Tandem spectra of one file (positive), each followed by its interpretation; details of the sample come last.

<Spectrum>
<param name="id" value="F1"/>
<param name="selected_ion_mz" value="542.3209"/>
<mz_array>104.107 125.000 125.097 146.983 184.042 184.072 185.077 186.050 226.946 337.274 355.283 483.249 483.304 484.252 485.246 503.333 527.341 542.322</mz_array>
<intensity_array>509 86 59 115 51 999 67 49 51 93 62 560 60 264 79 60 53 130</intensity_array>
<annotation>"C5H14NO+" "" "" "C4H4O4P+" "" "" "" "" "" "C21H37O3+" "" "C23H41NaO7P+" "" "" "" "" "" "C26H50NNaO7P+ precursor"</annotation>
</Spectrum>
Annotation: Best ion formula, uncertain: C26H50NNaO7P+. Eluted at 531 s.

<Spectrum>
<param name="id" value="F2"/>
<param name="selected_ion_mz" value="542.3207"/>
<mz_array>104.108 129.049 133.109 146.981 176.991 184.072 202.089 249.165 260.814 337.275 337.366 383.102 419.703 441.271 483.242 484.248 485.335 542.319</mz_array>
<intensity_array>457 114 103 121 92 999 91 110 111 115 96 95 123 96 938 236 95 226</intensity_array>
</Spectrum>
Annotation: Best ion formula, uncertain: C26H50NNaO7P+. This scan alone may not settle the call. Eluted at 533 s.

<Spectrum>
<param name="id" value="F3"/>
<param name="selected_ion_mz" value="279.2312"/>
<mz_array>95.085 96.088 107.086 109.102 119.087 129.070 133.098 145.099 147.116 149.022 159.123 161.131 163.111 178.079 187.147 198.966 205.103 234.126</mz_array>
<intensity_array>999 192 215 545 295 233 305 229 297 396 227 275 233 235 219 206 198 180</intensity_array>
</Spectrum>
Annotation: The ion is C18H31O2+. Much of the strong signal is not assigned to this ion. Eluted at 539 s.

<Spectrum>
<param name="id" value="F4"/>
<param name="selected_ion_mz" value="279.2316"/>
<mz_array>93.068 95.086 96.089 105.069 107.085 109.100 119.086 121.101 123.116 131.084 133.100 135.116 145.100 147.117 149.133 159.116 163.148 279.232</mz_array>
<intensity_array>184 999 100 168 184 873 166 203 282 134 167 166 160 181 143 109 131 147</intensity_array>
<annotation>"" "C7H11+" "" "C8H9+" "C8H11+" "C8H13+" "C9H11+" "C9H13+" "C9H15+" "C10H11+" "C10H13+" "C10H15+" "C11H13+" "C11H15+" "C11H17+" "" "C12H19+" "C18H31O2+ precursor"</annotation>
</Spectrum>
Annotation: Likely the lipid FA 18:3 (C18H30O2, [M+H]+). Eluted at 540 s.

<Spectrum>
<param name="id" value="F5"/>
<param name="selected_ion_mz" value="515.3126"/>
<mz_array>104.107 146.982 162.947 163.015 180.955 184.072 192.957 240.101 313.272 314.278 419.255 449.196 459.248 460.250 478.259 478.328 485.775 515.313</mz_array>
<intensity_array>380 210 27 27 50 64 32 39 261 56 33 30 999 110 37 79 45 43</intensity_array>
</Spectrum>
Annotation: Precursor loses C4H8 to 459.248. By mass alone: 104.107 C5H14NO+. Commonly read as 104.107 (choline), though other structures fit. Formula: undetermined. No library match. Eluted at 549 s.

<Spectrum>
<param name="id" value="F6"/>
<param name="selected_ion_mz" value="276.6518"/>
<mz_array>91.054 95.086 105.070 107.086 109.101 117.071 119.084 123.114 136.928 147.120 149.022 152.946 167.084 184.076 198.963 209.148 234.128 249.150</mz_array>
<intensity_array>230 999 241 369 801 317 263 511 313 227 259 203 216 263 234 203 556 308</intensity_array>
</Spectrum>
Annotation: Formula: undetermined. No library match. Eluted at 551 s.

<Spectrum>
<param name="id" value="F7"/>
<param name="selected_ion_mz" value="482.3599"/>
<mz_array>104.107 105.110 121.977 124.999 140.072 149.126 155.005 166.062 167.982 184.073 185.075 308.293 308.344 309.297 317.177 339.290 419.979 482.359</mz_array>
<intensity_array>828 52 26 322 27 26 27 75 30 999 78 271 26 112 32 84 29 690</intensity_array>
<annotation>"C5H14NO+" "" "" "C2H6O4P+" "" "" "" "C5H13NO3P+" "" "C5H15NO4P+" "" "" "" "" "" "C21H39O3+" "" "C24H53NO6P+ precursor"</annotation>
</Spectrum>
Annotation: Likely the lipid LPC O-16:0 (C24H52NO6P, [M+H]+). Eluted at 561 s.

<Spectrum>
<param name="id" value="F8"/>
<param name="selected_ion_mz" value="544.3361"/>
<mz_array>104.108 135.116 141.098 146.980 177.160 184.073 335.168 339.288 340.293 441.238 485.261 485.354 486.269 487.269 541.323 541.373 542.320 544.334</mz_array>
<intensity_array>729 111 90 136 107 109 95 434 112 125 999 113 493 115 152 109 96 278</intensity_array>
<annotation>"" "C10H15+" "" "" "" "" "" "" "" "C21H39NaO6P+" "C23H43NaO7P+" "" "" "" "" "" "" "C26H52NNaO7P+ precursor"</annotation>
</Spectrum>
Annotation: Tentatively the lipid LPC 18:1 (C26H52NO7P, [M+Na]+). Eluted at 563 s.

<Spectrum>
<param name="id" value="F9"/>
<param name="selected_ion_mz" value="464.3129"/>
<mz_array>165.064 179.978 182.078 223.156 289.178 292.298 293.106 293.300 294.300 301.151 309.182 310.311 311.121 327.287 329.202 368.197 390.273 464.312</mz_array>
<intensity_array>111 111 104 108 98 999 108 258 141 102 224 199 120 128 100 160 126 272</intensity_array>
<annotation>"" "" "" "C13H21NO2+•" "" "C20H38N+" "" "" "" "" "C14H30O5P+" "C20H40NO+" "" "C20H39O3+" "" "" "" "C23H47NO6P+ precursor"</annotation>
</Spectrum>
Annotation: Best ion formula, uncertain: C23H47NO6P+. Class: Glycerophospholipids. Eluted at 573 s.

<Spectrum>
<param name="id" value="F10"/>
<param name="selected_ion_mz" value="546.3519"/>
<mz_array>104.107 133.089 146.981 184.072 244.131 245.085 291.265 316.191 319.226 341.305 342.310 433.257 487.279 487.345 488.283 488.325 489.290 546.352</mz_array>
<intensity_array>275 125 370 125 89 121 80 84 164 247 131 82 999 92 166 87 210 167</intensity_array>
<annotation>"C5H14NO+" "" "C2H5NaO4P+" "" "" "" "C18H36NaO+" "" "" "C21H41O3+" "" "" "C23H45NaO7P+" "" "" "" "" "C26H54NNaO7P+ precursor"</annotation>
</Spectrum>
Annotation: Likely the lipid PC O-18:0 (C26H54NO7P, [M+Na]+). Eluted at 608 s.

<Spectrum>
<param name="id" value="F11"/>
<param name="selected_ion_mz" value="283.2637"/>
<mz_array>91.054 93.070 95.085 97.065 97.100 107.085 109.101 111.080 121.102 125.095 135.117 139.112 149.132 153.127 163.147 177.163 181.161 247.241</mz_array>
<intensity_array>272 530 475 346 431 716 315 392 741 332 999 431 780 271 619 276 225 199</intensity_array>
<annotation>"C7H7+" "C7H9+" "C7H11+" "C6H9O+" "C7H13+" "C8H11+" "C8H13+" "C7H11O+" "C9H13+" "C8H13O+" "C10H15+" "C9H15O+" "C11H17+" "C10H17O+" "" "" "" "C18H31+"</annotation>
</Spectrum>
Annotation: C18H35O2+; most likely C18H34O2 as [M+H]+. No structure assigned. Class: Fatty Acyls. Eluted at 617 s.

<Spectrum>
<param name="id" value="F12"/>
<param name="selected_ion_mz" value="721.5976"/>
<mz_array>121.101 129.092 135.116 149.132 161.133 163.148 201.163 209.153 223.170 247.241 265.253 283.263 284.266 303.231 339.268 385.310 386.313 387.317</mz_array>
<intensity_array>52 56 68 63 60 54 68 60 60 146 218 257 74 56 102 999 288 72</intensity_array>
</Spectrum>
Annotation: By mass alone: 163.148 C12H19+, 161.133 C12H17+, 149.132 C11H17+, 135.116 C10H15+, 129.092 C7H13O2+, 121.101 C9H13+. Formula: undetermined. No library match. Eluted at 618 s.

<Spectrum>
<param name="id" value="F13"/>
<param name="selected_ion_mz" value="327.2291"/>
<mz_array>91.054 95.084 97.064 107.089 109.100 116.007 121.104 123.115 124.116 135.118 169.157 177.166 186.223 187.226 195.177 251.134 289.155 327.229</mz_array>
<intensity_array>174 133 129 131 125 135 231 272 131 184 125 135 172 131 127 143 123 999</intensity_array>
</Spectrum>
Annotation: Best ion formula, uncertain: C20H32NaO2+. Eluted at 627 s.

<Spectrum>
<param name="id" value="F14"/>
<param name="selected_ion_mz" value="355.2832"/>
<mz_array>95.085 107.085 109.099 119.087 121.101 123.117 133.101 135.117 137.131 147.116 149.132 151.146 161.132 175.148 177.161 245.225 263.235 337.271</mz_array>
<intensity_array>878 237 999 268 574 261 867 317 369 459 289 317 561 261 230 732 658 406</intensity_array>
<annotation>"C7H11+" "C8H11+" "" "" "C9H13+" "C9H15+" "C10H13+" "C10H15+" "C10H17+" "C11H15+" "C11H17+" "" "C12H17+" "C13H19+" "" "C18H29+" "C18H31O+" "C21H37O3+"</annotation>
</Spectrum>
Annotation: The ion is C21H39O4+. Class: Fatty Acyls. Eluted at 650 s.

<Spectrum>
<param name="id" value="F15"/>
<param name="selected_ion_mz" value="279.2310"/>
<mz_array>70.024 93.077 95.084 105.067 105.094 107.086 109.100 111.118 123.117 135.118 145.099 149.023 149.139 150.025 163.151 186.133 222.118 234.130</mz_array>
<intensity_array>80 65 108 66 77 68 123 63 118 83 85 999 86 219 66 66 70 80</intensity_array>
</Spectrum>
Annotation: The ion is C18H31O2+. This scan alone may not settle the call. Much of the strong signal is not assigned to this ion. Eluted at 663 s.

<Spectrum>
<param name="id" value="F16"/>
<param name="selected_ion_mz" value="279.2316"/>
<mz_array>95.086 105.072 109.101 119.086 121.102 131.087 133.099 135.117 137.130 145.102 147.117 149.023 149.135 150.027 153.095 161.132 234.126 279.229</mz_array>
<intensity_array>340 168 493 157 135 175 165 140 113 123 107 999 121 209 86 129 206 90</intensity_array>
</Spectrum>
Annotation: The ion is C18H31O2+. Much of the strong signal is not assigned to this ion. Eluted at 667 s.

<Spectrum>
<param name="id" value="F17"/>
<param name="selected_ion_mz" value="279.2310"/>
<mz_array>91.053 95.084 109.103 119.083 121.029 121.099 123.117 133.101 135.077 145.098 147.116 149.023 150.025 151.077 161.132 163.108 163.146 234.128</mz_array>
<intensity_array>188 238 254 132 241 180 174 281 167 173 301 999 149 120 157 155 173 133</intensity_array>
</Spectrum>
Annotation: Best ion formula, uncertain: C18H31O2+. Much of the strong signal is not assigned to this ion. Eluted at 668 s.

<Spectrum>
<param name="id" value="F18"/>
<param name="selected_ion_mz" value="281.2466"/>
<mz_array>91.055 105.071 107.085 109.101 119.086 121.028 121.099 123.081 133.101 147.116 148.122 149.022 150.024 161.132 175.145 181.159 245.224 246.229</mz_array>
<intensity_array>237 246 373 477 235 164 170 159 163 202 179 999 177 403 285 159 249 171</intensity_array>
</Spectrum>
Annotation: The ion is C18H33O2+. Much of the strong signal is not assigned to this ion. Eluted at 710 s.

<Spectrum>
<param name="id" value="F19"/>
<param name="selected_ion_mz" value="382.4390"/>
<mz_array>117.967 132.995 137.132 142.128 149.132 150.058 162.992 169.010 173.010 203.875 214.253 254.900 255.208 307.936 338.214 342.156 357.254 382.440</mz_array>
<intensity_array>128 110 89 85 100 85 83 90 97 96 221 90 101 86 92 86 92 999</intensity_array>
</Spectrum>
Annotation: Best ion formula, uncertain: C26H56N+. This scan alone may not settle the call. Eluted at 726 s.

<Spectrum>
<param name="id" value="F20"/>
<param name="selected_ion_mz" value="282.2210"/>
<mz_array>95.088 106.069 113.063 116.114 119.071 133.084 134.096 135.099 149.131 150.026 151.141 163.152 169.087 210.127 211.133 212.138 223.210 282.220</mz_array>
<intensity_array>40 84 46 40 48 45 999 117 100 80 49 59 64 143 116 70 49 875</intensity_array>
<annotation>"" "" "" "" "" "" "C9H12N+" "" "" "" "" "" "" "C15H16N+" "" "" "" "C20H28N+ precursor"</annotation>
</Spectrum>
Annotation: Likely DBDPA, CC(C)(C)c1ccc(Nc2ccc(C(C)(C)C)cc2)cc1 or a close isomer (C20H27N, [M+H]+). Class: Benzene and substituted derivatives. Eluted at 732 s.
Ranked candidates for C20H27N [M+H]+: DBDPA, CC(C)(C)c1ccc(Nc2ccc(C(C)(C)C)cc2)cc1 47% | N-phenyl-4-(2,4,4-trimethylpentan-2-yl)aniline, CC(C)(C)CC(C)(C)c1ccc(Nc2ccccc2)cc1 18% | not listed 35%

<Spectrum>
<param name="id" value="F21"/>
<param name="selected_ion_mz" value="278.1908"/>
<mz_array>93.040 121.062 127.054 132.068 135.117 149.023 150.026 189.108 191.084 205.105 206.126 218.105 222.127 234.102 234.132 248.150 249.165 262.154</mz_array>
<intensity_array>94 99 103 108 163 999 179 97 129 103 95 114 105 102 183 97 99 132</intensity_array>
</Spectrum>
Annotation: Best ion formula, uncertain: C20H24N+. This scan alone may not settle the call. Much of the strong signal is not assigned to this ion. Eluted at 768 s.

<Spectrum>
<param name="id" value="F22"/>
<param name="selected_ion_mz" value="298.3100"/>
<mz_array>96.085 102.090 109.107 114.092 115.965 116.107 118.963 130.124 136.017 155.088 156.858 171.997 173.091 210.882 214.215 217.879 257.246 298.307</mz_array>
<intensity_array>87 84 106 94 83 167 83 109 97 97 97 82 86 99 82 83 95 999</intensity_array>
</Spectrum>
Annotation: The ion is C19H40NO+. Eluted at 769 s.

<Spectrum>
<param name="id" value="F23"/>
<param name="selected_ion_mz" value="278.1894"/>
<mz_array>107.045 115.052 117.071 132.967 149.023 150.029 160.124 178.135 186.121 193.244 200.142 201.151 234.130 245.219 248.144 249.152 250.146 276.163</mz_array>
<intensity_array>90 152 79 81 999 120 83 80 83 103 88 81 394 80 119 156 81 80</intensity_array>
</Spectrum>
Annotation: The ion is C20H24N+. This scan alone may not settle the call. Much of the strong signal is not assigned to this ion. Eluted at 795 s.

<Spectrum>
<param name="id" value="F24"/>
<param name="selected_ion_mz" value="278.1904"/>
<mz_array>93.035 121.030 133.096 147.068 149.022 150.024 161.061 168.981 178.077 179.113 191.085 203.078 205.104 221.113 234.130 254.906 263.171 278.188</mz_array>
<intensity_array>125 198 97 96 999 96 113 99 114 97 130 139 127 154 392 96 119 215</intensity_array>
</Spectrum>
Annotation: Best ion formula, uncertain: C20H24N+. This scan alone may not settle the call. Much of the strong signal is not assigned to this ion. Eluted at 817 s.

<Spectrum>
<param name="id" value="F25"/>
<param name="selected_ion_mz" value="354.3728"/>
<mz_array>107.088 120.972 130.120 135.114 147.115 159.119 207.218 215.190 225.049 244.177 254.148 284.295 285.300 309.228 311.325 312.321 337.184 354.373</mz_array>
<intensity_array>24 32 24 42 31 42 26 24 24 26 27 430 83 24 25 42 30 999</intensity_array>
<annotation>"" "" "" "" "" "" "" "" "" "" "" "C18H38NO+" "" "" "" "" "" "C23H48NO+ precursor"</annotation>
</Spectrum>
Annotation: Tentatively N-undecyldodecanamide, CCCCCCCCCCCNC(=O)CCCCCCCCCCC or a related isomer (C23H47NO, [M+H]+). Eluted at 828 s.

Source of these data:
The study covers: Homo sapiens, Rattus norvegicus
Instrument: maXis
Preparation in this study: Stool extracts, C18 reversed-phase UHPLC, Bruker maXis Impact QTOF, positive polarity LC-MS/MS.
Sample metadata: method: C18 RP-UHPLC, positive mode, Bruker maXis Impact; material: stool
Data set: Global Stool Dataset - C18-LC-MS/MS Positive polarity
